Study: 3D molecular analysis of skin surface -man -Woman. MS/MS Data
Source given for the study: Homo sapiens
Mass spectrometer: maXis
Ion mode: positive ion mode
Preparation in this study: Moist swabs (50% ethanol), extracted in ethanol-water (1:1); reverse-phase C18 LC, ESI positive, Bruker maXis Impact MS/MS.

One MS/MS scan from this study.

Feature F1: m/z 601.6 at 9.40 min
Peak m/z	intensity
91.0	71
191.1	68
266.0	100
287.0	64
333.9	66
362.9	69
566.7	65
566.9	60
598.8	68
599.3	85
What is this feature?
Likely inorganic or metal-containing ion.
